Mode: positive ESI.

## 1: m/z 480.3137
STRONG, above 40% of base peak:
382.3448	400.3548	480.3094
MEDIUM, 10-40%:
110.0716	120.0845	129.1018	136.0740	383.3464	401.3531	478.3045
Losses from the precursor: SO3 to 400.3548. Eluted at 6.0 min.

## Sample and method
Organism: Homo sapiens
Instrument: maXis
Preparation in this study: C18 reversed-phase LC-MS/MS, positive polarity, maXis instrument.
Material: stool
Clinical group: inflammatory bowel disease
Method: C18 LC-MS/MS, positive mode, maXis
Dataset: IBD Biobank Stool Samples - C18-LC-MS/MS Positive Polarity
Accession: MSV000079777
